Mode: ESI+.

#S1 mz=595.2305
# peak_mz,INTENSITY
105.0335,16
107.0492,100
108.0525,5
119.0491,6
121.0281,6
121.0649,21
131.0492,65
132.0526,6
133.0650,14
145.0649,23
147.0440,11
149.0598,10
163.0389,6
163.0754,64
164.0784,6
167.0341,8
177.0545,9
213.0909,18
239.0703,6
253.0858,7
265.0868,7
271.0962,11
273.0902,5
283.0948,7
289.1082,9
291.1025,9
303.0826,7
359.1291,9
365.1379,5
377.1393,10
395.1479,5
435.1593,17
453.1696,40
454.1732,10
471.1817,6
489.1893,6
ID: Candidate ion formulas, none certain: C36H35O8+ (97% of fragment height). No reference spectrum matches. Retention 4.6 min.

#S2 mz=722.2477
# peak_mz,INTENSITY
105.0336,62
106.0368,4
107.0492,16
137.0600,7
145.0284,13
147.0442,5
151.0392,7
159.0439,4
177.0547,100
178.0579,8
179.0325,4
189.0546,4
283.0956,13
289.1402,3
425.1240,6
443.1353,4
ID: Ion formula probably C37H40NO14+. Another ion of the same compound would help confirm this. Confidence 0.60. Retention 4.5 min.
Annotated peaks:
  105.0336 = C7H5O+
  107.0492 = C7H7O+
  137.0600 = C8H9O2+
  145.0284 = C9H5O2+
  151.0392 = C8H7O3+
  159.0439 = C10H7O2+
  177.0547 = C10H9O3+
  283.0956 = C17H15O4+
  425.1240 = C23H21O8+
  443.1353 = C23H23O9+

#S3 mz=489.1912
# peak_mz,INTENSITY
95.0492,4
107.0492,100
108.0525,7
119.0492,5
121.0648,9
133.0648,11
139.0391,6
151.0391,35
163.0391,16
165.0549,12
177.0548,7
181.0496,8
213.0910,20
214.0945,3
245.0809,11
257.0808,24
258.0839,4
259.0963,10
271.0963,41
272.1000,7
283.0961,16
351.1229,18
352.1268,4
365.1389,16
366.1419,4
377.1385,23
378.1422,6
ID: Ion formula probably C29H29O7+. Confidence 0.81. Retention 4.6 min.
Annotated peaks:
  107.0492 = C7H7O+
  119.0492 = C8H7O+
  121.0648 = C8H9O+
  133.0648 = C9H9O+
  139.0391 = C7H7O3+
  151.0391 = C8H7O3+
  163.0391 = C9H7O3+
  165.0549 = C9H9O3+
  177.0548 = C10H9O3+
  181.0496 = C9H9O4+
  213.0910 = C14H13O2+
  245.0809 = C14H13O4+
  257.0808 = C15H13O4+
  259.0963 = C15H15O4+
  271.0963 = C16H15O4+
  283.0961 = C17H15O4+
  351.1229 = C21H19O5+
  365.1389 = C22H21O5+
  377.1385 = C23H21O5+

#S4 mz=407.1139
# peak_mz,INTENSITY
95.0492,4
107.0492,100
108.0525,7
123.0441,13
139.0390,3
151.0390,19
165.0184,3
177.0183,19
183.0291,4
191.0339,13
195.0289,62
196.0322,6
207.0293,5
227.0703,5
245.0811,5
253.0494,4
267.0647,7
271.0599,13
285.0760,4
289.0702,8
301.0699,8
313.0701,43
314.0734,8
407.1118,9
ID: Candidate ion formulas, none certain: C15H23N2O9S+ (100% of fragment height). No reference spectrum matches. Retention 4.5 min.

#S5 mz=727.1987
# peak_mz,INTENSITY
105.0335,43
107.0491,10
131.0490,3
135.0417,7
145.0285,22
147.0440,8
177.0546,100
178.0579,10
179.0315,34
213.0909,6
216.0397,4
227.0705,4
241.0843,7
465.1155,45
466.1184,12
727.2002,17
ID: Ion formula probably C37H36NaO14+. Confidence 0.72. Retention 4.4 min.
Annotated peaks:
  105.0335 = C7H5O+
  107.0491 = C7H7O+
  135.0417 = C6H8NaO2+
  145.0285 = C9H5O2+
  177.0546 = C10H9O3+
  179.0315 = C7H8NaO4+
  213.0909 = C14H13O2+
  241.0843 = C13H14NaO3+
  727.2002 = C37H36NaO14+ (precursor)

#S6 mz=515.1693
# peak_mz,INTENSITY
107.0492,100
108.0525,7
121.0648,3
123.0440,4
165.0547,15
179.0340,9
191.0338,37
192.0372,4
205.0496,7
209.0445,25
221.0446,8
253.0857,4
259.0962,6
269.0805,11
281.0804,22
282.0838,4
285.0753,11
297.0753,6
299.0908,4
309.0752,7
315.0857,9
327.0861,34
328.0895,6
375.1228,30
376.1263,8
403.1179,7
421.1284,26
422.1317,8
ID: Ion C30H27O8+, likely [M+H]+ of C30H26O8; structure open. Confidence 0.83. Retention 4.5 min.
Annotated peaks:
  107.0492 = C7H7O+
  123.0440 = C7H7O2+
  165.0547 = C9H9O3+
  179.0340 = C9H7O4+
  191.0338 = C10H7O4+
  205.0496 = C11H9O4+
  209.0445 = C10H9O5+
  221.0446 = C11H9O5+
  259.0962 = C15H15O4+
  269.0805 = C16H13O4+
  281.0804 = C17H13O4+
  285.0753 = C16H13O5+
  297.0753 = C17H13O5+
  309.0752 = C18H13O5+
  315.0857 = C17H15O6+
  327.0861 = C18H15O6+
  375.1228 = C23H19O5+
  403.1179 = C24H19O6+
  421.1284 = C24H21O7+ (C6H6O lost)

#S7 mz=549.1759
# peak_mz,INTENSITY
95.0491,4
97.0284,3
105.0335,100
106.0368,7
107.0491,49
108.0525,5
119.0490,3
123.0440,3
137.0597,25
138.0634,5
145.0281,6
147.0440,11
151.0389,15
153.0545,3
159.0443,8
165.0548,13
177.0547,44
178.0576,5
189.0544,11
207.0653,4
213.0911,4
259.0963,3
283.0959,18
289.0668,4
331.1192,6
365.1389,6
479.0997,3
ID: Ion formula probably C30H29O10+. Confidence 0.57. Retention 4.4 min.
Annotated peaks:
  105.0335 = C7H5O+
  107.0491 = C7H7O+
  137.0597 = C8H9O2+
  145.0281 = C9H5O2+
  151.0389 = C8H7O3+
  159.0443 = C10H7O2+
  165.0548 = C9H9O3+
  177.0547 = C10H9O3+
  189.0544 = C11H9O3+
  207.0653 = C11H11O4+
  213.0911 = C14H13O2+
  283.0959 = C17H15O4+
  331.1192 = C18H19O6+
  365.1389 = C22H21O5+

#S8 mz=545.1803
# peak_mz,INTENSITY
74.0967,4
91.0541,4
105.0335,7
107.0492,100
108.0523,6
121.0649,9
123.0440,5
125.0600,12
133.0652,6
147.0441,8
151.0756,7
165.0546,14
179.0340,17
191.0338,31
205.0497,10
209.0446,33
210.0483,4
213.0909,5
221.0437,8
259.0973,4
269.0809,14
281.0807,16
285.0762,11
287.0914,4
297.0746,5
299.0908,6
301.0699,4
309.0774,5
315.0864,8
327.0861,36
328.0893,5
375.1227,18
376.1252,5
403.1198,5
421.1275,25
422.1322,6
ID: Candidate ion formulas, none certain: C31H29O9+ (97% of fragment height). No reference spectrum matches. Retention 4.6 min.

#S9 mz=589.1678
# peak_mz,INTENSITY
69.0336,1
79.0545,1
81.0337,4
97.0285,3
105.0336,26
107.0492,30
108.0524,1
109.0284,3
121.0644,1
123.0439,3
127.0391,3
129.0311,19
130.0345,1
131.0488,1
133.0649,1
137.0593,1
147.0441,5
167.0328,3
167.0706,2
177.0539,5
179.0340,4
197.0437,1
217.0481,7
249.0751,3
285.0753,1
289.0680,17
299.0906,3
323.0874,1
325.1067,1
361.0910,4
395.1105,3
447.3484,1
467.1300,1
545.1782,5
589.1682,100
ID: Precursor loses CO2 to 545.1782. Candidate ion formulas, none certain: C25H34O14P+ (100% of fragment height). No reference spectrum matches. Retention 4.4 min.

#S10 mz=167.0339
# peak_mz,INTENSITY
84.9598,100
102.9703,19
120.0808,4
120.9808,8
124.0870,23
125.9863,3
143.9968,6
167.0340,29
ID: Reads as calcium adduct ion (CaC3H10N3ONa+). Confidence 0.67. Retention 4.4 min.

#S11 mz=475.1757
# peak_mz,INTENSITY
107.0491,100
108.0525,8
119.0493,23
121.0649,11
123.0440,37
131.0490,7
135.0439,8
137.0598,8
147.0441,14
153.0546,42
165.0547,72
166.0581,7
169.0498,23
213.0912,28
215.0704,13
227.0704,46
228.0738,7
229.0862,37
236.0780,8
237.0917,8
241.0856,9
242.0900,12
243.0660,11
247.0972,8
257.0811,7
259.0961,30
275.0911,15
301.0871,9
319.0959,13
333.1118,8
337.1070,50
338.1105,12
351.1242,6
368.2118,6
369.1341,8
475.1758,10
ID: Ion formula probably C28H27O7+. Confidence 0.59. Retention 4.4 min.
Ranked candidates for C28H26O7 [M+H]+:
  Oc1ccc(CCc2cc(Oc3cccc(CCc4cc(O)c(O)c(O)c4)c3)c(O)cc2O)cc1: 15%
  neocalyxin A, COc1cc2c(c3c1C(=O)CC(c1ccc(O)cc1)O3)C1CC(CCc3ccc(O)cc3)OC1O2: 9%
  Oc1ccc(CCc2cc(Oc3cc(CCc4cccc(O)c4)cc(O)c3O)c(O)cc2O)cc1: 6%
  Oc1cccc(CCc2cc(Oc3cccc(CCc4cc(O)c(O)c(O)c4)c3)c(O)cc2O)c1: 5%
  Oc1ccc(CCc2cc(O)c(Oc3cc(CCc4cccc(O)c4)c(O)cc3O)c(O)c2)cc1: 3%
  other: 62%
Annotated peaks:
  107.0491 = C7H7O+
  119.0493 = C8H7O+
  121.0649 = C8H9O+
  123.0440 = C7H7O2+
  131.0490 = C9H7O+
  135.0439 = C8H7O2+
  137.0598 = C8H9O2+
  153.0546 = C8H9O3+
  165.0547 = C9H9O3+
  169.0498 = C8H9O4+
  213.0912 = C14H13O2+
  215.0704 = C13H11O3+
  227.0704 = C14H11O3+
  229.0862 = C14H13O3+
  237.0917 = C16H13O2+
  241.0856 = C15H13O3+
  243.0660 = C14H11O4+
  247.0972 = C14H15O4+
  257.0811 = C15H13O4+
  259.0961 = C15H15O4+
  275.0911 = C15H15O5+
  301.0871 = C20H13O3+
  319.0959 = C20H15O4+
  333.1118 = C21H17O4+
  337.1070 = C20H17O5+
  351.1242 = C21H19O5+
  369.1341 = C21H21O6+
  475.1758 = C28H27O7+ (precursor)

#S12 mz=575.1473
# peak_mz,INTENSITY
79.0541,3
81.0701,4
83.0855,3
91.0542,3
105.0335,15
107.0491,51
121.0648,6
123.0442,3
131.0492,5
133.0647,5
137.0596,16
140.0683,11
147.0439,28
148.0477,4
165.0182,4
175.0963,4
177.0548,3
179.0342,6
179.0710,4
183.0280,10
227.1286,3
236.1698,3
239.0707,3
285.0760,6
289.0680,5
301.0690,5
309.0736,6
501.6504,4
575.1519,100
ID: Ion C29H28NaO11+, likely [M+Na]+ of C29H28O11; structure open. Another ion of the same compound would help confirm this. Confidence 0.82. Retention 4.5 min.
Annotated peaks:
  79.0541 = C6H7+
  81.0701 = C6H9+
  83.0855 = C6H11+
  91.0542 = C7H7+
  105.0335 = C7H5O+
  107.0491 = C7H7O+
  121.0648 = C8H9O+
  123.0442 = C7H7O2+
  131.0492 = C9H7O+
  133.0647 = C9H9O+
  137.0596 = C8H9O2+
  165.0182 = C8H5O4+
  175.0963 = C8H15O4+
  177.0548 = C10H9O3+
  179.0342 = C9H7O4+
  179.0710 = C10H11O3+
  183.0280 = C8H7O5+
  227.1286 = C12H19O4+
  239.0707 = C15H11O3+
  285.0760 = C16H13O5+
  289.0680 = C13H14NaO6+
  309.0736 = C16H14NaO5+
  575.1519 = C29H28NaO11+ (precursor)

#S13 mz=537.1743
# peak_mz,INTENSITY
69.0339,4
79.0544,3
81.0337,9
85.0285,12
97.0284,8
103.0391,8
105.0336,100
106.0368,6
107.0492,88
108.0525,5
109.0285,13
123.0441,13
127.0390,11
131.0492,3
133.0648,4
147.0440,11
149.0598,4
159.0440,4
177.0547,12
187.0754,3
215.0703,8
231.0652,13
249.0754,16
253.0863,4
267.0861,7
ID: Fragments with one fitting formula: 103.0391 C4H7O3+, 85.0285 C4H5O2+. Candidate ion formulas, none certain: C29H29O10+ (93% of fragment height). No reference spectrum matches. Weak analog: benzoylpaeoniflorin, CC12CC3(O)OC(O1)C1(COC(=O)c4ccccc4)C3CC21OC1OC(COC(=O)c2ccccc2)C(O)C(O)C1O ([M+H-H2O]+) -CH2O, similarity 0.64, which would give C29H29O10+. Retention 4.4 min.

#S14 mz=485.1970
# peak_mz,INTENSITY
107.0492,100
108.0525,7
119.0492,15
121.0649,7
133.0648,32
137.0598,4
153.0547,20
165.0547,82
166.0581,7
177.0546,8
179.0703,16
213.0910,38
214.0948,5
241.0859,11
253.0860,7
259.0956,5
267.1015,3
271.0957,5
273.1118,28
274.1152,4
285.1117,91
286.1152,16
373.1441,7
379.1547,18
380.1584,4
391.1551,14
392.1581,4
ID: Ion C30H29O6+, likely [M+H]+ of C30H28O6; structure open. Confidence 0.75. Retention 4.6 min.
Ranked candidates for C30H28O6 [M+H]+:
  diuvaretin, COc1c(Cc2ccccc2O)c(O)c(Cc2ccccc2O)c(O)c1C(=O)CCc1ccccc1: 38%
  COc1c(Cc2cc(Cc3ccccc3O)ccc2O)c(O)cc(O)c1C(=O)CCc1ccccc1: 12%
  Angoluvarin, COc1cc(O)c(Cc2cc(Cc3ccccc3O)ccc2O)c(O)c1C(=O)CCc1ccccc1: 11%
  other: 39%
Annotated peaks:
  107.0492 = C7H7O+
  119.0492 = C8H7O+
  121.0649 = C8H9O+
  133.0648 = C9H9O+
  153.0547 = C8H9O3+
  165.0547 = C9H9O3+
  177.0546 = C10H9O3+
  179.0703 = C10H11O3+
  213.0910 = C14H13O2+
  241.0859 = C15H13O3+
  253.0860 = C16H13O3+
  259.0956 = C15H15O4+
  271.0957 = C16H15O4+
  273.1118 = C16H17O4+
  285.1117 = C17H17O4+
  373.1441 = C24H21O4+
  379.1547 = C23H23O5+
  391.1551 = C24H23O5+ (C6H6O lost)

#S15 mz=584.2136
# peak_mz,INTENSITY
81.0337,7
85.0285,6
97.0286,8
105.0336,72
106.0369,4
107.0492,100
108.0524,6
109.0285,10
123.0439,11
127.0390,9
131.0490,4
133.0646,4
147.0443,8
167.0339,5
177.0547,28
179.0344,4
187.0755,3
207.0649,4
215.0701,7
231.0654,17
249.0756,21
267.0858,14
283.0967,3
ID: Fragments with one fitting formula: 85.0285 C4H5O2+. Candidate ion formulas, none certain: C30H34NO11+ (94% of fragment height). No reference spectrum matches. Retention 4.4 min.

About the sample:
Species: Mus musculus
Instrument: Q Exactive
Preparation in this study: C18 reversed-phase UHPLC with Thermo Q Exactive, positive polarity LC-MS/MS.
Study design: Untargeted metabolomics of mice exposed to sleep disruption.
Run details: method: C18 reversed-phase UHPLC, positive mode, Q Exactive; treatment: sleep disruption (group not specified); strain: C57BL/6N
Study: ONR MouseStudy
